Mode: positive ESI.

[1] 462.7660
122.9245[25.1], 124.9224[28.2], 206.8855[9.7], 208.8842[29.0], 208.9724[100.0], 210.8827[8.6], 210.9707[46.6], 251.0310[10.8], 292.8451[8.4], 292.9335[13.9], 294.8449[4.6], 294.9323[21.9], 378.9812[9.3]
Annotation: Likely inorganic or metal-containing ion. CE 53.

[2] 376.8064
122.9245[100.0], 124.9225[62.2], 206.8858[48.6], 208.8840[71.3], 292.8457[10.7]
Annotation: Likely inorganic or metal-containing ion. CE 53.

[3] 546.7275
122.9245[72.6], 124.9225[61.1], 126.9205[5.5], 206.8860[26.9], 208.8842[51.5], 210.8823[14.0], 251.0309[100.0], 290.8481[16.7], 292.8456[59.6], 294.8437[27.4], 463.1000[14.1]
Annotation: Likely inorganic or metal-containing ion. CE 53.

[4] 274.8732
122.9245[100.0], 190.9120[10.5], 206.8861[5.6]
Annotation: Likely inorganic or metal-containing ion. This scan alone may not settle the call. CE 53.

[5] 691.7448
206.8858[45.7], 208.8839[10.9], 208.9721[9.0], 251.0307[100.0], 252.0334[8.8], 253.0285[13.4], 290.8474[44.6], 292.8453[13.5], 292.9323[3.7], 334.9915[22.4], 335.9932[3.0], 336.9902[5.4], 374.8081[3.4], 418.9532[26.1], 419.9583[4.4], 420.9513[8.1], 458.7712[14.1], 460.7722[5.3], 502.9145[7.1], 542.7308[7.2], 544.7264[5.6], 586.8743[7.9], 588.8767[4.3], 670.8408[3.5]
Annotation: Likely inorganic or metal-containing ion. CE 53.

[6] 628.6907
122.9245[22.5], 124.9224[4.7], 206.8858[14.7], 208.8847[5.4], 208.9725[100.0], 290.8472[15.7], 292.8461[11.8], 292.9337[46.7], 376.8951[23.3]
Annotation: Likely inorganic or metal-containing ion. CE 53.

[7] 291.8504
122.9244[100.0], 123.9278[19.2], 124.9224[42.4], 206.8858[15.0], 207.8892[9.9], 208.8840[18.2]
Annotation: Likely inorganic or metal-containing ion. CE 53.

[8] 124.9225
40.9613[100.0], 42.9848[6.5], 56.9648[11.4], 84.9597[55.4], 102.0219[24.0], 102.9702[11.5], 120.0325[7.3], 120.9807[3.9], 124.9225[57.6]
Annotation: Likely inorganic or metal-containing ion. CE 53.
